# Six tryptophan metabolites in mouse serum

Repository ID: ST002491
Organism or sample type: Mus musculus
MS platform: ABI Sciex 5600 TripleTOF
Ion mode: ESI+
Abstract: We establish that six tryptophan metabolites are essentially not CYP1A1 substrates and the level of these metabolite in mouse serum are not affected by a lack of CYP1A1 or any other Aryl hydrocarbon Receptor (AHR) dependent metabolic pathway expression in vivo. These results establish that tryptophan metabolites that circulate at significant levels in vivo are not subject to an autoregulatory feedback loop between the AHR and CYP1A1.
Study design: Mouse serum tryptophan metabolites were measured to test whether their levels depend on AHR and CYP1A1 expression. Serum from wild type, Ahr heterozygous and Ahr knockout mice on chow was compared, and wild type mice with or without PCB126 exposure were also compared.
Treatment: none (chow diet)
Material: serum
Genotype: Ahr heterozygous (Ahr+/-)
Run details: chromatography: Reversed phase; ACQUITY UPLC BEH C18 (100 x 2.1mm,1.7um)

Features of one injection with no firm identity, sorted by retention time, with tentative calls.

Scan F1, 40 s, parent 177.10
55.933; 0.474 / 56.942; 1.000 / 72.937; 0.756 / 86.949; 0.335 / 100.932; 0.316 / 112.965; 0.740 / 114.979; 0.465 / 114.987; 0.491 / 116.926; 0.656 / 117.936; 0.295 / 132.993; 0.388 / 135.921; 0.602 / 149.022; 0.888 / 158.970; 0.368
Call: Reads as inorganic or metal-containing ion. Estimated probability 0.80.

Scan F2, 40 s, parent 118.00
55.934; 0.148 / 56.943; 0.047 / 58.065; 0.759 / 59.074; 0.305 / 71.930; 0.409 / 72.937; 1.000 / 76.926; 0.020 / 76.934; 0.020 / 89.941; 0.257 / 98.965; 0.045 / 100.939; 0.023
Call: Reads as inorganic or metal-containing ion. Estimated probability 0.80.

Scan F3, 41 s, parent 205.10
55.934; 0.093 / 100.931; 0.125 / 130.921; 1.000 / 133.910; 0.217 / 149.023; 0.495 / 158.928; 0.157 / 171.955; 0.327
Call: Reads as inorganic or metal-containing ion. Estimated probability 0.80.

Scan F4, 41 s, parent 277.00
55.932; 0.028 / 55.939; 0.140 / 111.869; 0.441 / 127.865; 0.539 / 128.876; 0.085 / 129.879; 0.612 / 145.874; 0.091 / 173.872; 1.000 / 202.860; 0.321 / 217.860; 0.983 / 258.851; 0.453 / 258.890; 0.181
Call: Reads as inorganic or metal-containing ion. Estimated probability 0.80.

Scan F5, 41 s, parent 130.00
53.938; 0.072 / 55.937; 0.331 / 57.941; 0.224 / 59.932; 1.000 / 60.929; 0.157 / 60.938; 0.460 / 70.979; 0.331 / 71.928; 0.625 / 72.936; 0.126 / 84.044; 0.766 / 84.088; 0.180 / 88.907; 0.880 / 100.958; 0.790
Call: Reads as inorganic or metal-containing ion. Estimated probability 0.80.

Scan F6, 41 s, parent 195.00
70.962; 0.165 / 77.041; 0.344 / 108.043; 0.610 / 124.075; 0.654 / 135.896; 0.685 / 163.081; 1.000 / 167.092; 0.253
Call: Reads as inorganic or metal-containing ion. A better scan would help confirm this. Estimated probability 0.78.

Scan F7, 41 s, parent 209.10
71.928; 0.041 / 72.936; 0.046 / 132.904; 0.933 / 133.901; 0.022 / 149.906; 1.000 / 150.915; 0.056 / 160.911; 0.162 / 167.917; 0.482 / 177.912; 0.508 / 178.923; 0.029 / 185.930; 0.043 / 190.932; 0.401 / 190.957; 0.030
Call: Reads as inorganic or metal-containing ion. Estimated probability 0.80.

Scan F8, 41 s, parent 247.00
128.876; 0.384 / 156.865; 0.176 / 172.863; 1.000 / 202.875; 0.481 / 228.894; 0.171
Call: Reads as inorganic or metal-containing ion. Estimated probability 0.80.

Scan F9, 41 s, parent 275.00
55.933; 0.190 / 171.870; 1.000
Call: Reads as inorganic or metal-containing ion. Estimated probability 0.80.

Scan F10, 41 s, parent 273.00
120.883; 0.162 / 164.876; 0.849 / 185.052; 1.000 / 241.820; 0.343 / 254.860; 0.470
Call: Reads as inorganic or metal-containing ion. Estimated probability 0.80.

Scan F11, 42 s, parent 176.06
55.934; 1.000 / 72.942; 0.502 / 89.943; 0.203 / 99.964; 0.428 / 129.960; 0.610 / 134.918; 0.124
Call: Reads as inorganic or metal-containing ion. A better scan would help confirm this. Estimated probability 0.78.

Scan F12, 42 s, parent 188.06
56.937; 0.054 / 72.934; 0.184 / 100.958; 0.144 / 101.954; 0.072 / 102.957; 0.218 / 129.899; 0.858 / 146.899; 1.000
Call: Reads as inorganic or metal-containing ion. Estimated probability 0.80.

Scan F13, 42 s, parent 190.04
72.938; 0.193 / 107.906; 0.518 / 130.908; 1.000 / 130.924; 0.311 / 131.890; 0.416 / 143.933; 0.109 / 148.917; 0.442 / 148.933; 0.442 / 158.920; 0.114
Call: Reads as inorganic or metal-containing ion. A better scan would help confirm this. Estimated probability 0.78.

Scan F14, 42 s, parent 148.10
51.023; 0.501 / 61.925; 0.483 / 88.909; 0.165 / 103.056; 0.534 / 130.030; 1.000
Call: Reads as inorganic or metal-containing ion. A better scan would help confirm this. Estimated probability 0.78.

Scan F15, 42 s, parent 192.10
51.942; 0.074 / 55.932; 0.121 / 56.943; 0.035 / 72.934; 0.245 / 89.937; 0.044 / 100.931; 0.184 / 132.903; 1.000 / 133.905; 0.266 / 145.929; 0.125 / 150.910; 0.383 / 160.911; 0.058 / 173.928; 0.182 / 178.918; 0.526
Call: Reads as inorganic or metal-containing ion. Estimated probability 0.80.
